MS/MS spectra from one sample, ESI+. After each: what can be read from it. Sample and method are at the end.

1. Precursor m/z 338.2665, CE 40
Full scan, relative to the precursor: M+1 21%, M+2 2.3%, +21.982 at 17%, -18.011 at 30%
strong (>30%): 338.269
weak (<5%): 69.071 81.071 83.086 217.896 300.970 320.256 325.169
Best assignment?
Ion formula C18H37NNaO3+; adduct and structure open. Another ion of the same compound would help confirm this. It comes off at 442 s.

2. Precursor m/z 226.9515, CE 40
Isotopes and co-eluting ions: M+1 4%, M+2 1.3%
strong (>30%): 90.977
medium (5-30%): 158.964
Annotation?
Likely salt cluster ion: C3HO4F3Na3+. A better scan would help confirm this. It comes off at 442 s.

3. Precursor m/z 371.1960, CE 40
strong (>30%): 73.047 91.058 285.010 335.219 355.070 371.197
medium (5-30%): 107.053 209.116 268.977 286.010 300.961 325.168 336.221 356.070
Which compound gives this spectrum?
Likely siloxane background ion. The spectrum may be mixed. It comes off at 442 s.

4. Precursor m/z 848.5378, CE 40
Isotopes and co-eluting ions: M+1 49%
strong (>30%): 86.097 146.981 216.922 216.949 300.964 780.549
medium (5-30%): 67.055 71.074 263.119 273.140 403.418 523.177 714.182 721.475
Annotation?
Fragments with one fitting formula: 86.097 C5H12N+, 67.055 C5H7+. Possible markers: 86.097 (leucine or isoleucine immonium). Formula: undetermined. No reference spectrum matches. It comes off at 442 s.

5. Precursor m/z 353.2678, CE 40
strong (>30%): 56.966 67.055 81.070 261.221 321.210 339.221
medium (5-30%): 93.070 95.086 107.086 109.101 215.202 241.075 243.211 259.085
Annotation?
Tentative composition C21H37O4+. The spectrum may be mixed. It comes off at 442 s.
Peaks: 67.055 = C5H7+; 81.070 = C6H9+; 93.070 = C7H9+; 95.086 = C7H11+; 107.086 = C8H11+; 109.101 = C8H13+; 215.202 = C13H27O2+ loss of C8H10O2; 243.211 = C18H27+ loss of C3H10O4; 261.221 = C18H29O+ loss of C3H8O3

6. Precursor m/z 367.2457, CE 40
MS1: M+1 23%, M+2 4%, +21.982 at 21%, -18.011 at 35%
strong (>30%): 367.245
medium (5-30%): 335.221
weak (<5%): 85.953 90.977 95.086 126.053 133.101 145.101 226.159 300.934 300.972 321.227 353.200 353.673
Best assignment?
Tentative composition C19H36NaO5+. Another ion of the same compound would help confirm this. It comes off at 443 s.

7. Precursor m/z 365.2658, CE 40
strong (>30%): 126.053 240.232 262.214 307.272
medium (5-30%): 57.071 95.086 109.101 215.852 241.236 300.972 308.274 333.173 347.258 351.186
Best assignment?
Fragments with one fitting formula: 109.101 C8H13+, 95.086 C7H11+, 57.071 C4H9+. Formula: undetermined. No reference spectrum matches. The spectrum may be mixed. It comes off at 443 s.

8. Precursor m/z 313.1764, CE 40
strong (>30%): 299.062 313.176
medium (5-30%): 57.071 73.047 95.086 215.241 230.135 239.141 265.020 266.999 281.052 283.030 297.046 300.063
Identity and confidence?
Fragments with one fitting formula: 95.086 C7H11+, 57.071 C4H9+. Formula: undetermined. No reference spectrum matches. The spectrum may be mixed. It comes off at 443 s.

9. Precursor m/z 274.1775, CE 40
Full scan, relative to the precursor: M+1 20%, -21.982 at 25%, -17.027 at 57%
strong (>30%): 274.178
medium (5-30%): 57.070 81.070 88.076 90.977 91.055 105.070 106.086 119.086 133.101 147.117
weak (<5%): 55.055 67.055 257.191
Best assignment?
Tentative composition C15H25NNaO2+. It comes off at 443 s.
Peaks: 55.055 = C4H7+; 57.070 = C4H9+; 67.055 = C5H7+; 81.070 = C6H9+ loss of C9H16NNaO2; 88.076 = C4H10NO+ loss of C11H15NaO; 91.055 = C7H7+ loss of C8H18NNaO2; 105.070 = C8H9+ loss of C7H16NNaO2; 106.086 = C4H12NO2+ loss of C11H13Na; 119.086 = C9H11+ loss of C6H14NNaO2; 133.101 = C10H13+ loss of C5H12NNaO2; 147.117 = C11H15+ loss of C4H10NNaO2; 274.178 = C15H25NNaO2+ (precursor)

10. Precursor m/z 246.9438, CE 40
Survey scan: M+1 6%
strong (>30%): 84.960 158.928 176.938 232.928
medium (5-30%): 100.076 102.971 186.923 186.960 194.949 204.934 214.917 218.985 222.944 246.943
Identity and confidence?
Likely inorganic or metal-containing ion. It comes off at 444 s.

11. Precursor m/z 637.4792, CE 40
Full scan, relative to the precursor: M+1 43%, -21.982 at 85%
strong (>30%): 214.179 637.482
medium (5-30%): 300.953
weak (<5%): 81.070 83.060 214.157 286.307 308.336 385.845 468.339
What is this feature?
Fragments with one fitting formula: 83.060 C4H7N2+, 81.070 C6H9+. Formula: undetermined. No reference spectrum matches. It comes off at 444 s.

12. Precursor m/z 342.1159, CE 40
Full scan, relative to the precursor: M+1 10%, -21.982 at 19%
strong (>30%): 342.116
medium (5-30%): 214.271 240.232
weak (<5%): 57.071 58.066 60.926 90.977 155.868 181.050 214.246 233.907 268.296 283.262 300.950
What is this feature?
Fragments with one fitting formula: 58.066 C3H8N+, 57.071 C4H9+. Formula: undetermined. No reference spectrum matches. It comes off at 444 s.

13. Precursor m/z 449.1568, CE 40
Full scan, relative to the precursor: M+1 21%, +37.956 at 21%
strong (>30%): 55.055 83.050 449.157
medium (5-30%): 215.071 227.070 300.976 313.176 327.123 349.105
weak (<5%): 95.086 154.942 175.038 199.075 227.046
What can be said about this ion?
[M+Na]+ of C24H26O7; a weak lead is Calipteryxin, CC=C(C)C(=O)OC1C(OC(=O)C=C(C)C)c2c(ccc3ccc(=O)oc23)OC1(C)C or something close to it. It comes off at 444 s.
Ranked candidates for C24H26O7 [M+Na]+: CC=C(C)C(=O)OC1c2c(ccc3ccc(=O)oc23)OC(C)(C)C1OC(=O)C(C)=CC 17%; CC(C)=CC(=O)OC1c2c(ccc3ccc(=O)oc23)OC(C)(C)C1OC(=O)C=C(C)C 13%; Calipteryxin, CC=C(C)C(=O)OC1C(OC(=O)C=C(C)C)c2c(ccc3ccc(=O)oc23)OC1(C)C 10%; Decursidin, CC(C)=CC(=O)OC1c2cc3ccc(=O)oc3cc2OC(C)(C)C1OC(=O)C=C(C)C 4%; CCC=CC(=O)OC1c2c(ccc3ccc(=O)oc23)OC(C)(C)C1OC(=O)C=CCC 4%; not listed 52%
Peaks: 55.055 = C4H7+; 83.050 = C5H7O+; 95.086 = C7H11+; 199.075 = C13H11O2+; 215.071 = C13H11O3+; 227.070 = C14H11O3+; 327.123 = C19H19O5+ loss of C5H7NaO2; 349.105 = C19H18NaO5+ loss of C5H8O2; 449.157 = C24H26NaO7+ (precursor)

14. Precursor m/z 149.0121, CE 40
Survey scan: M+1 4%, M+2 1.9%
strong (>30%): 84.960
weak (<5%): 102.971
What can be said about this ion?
Likely calcium adduct ion: CaC3H9O4+. It comes off at 445 s.

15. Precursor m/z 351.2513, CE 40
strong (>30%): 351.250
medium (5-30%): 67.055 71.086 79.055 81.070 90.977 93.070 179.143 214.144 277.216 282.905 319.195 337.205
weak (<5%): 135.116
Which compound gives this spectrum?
Fragments with one fitting formula: 93.070 C7H9+, 81.070 C6H9+, 79.055 C6H7+, 71.086 C5H11+, 67.055 C5H7+. Formula: undetermined. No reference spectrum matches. The spectrum may be mixed. It comes off at 445 s.

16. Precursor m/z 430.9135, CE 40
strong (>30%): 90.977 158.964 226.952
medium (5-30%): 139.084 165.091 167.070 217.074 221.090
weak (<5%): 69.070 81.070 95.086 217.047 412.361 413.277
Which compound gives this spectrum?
Likely inorganic or metal-containing ion. The spectrum may be mixed. It comes off at 445 s.

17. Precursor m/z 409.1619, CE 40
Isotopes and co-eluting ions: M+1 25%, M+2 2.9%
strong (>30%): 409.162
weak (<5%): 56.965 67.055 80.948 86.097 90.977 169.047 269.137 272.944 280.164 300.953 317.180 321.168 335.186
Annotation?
Fragments with one fitting formula: 86.097 C5H12N+, 67.055 C5H7+. Possible markers: 86.097 (leucine or isoleucine immonium). Formula: undetermined. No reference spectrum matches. It comes off at 445 s.

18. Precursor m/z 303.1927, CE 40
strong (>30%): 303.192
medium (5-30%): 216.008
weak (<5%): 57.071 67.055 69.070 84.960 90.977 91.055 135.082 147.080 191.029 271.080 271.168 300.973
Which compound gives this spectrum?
Fragments with one fitting formula: 91.055 C7H7+, 69.070 C5H9+, 67.055 C5H7+, 57.071 C4H9+. Formula: undetermined. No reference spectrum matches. The spectrum may be mixed. It comes off at 445 s.

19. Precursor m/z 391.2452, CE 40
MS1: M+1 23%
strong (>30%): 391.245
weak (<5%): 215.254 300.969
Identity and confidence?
Tentative composition C21H36NaO5+. A better scan would help confirm this. It comes off at 446 s.

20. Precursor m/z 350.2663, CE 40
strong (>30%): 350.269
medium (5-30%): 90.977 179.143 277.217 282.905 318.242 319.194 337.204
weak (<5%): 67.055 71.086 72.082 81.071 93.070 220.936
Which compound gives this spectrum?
Ion formula C19H37NNaO3+; adduct and structure open. Another ion of the same compound would help confirm this. The spectrum may be mixed. It comes off at 446 s.

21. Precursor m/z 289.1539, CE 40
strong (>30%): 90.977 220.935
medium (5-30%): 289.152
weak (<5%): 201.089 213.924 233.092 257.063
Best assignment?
Tentative composition C12H27NaO4P+. Much of the strong signal is not assigned to this ion. The spectrum may be mixed. It comes off at 446 s.

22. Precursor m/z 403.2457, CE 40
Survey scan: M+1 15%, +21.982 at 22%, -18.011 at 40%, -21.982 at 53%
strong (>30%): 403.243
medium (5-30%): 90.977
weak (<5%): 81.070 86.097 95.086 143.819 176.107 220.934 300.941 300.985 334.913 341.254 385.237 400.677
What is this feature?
Neutral losses: H2O to 385.237. Fragments with one fitting formula: 95.086 C7H11+, 86.097 C5H12N+, 81.070 C6H9+. Possible markers: 86.097 (leucine or isoleucine immonium). Formula: undetermined. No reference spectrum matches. It comes off at 446 s.

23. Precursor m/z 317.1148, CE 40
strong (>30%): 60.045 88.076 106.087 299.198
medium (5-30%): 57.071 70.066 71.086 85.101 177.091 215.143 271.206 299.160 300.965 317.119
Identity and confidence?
Fragments with one fitting formula: 106.087 C4H12NO2+, 88.076 C4H10NO+, 85.101 C6H13+, 71.086 C5H11+, 70.066 C4H8N+, 60.045 C2H6NO+, 57.071 C4H9+. Possible markers: 70.066 (proline immonium). Formula: undetermined. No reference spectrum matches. The spectrum may be mixed. It comes off at 446 s.

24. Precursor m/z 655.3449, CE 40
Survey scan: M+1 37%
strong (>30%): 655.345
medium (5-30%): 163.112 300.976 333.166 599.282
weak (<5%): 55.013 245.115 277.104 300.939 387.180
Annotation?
Tentative composition C35H52NaO10+. It comes off at 446 s.
Peaks: 163.112 = C11H15O+; 245.115 = C13H18NaO3+; 599.282 = C31H44NaO10+ loss of C4H8; 655.345 = C35H52NaO10+ (precursor)

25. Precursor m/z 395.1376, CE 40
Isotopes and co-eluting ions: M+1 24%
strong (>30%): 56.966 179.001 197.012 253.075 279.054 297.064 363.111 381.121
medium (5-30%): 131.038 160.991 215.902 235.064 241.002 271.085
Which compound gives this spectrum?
Likely calcium adduct ion: CaC18H27O7+. It comes off at 447 s.

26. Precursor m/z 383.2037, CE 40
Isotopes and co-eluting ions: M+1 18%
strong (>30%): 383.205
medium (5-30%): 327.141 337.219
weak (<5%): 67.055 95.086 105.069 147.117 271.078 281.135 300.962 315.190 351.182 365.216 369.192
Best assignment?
[M+Na]+ of C18H32O7; a weak lead is Tributyl citrate, CCCCOC(=O)CC(O)(CC(=O)OCCCC)C(=O)OCCCC or something close to it. It comes off at 448 s.

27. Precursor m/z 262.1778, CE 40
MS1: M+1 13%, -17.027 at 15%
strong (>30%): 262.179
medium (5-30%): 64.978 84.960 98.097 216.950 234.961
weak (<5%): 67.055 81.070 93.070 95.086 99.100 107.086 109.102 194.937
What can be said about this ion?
Fragments with one fitting formula: 109.102 C8H13+, 107.086 C8H11+, 98.097 C6H12N+, 95.086 C7H11+, 93.070 C7H9+, 81.070 C6H9+, 67.055 C5H7+. Formula: undetermined. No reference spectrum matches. It comes off at 448 s.

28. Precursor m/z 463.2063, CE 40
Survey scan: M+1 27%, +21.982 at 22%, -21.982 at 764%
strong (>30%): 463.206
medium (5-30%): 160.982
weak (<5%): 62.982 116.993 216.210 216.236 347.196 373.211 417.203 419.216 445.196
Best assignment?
Neutral losses: H2O to 445.196, CH2O2 to 417.203. Formula: undetermined. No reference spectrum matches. It comes off at 448 s.

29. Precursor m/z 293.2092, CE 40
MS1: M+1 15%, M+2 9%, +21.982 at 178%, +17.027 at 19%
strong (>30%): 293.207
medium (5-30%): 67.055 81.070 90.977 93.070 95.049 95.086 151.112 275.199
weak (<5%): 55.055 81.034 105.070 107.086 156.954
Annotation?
Neutral losses: H2O to 275.199. Fragments with one fitting formula: 95.086 C7H11+, 93.070 C7H9+, 81.070 C6H9+, 81.034 C5H5O+, 67.055 C5H7+, 55.055 C4H7+. Formula: undetermined. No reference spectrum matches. It comes off at 448 s.

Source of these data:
Organism or sample type: Triticum aestivum
Instrument: Thermo Q Exactive HF-X Orbitrap
Method: positive polarity, C18
Material: grain
Extract: 80% methanol
Strain: Zhoumai 22
Sample: sample source: wheat grains; chromatography: Reversed phase; Thermo Hypersil GOLD C18 (100 x 2.1mm, 1.9um)
Project: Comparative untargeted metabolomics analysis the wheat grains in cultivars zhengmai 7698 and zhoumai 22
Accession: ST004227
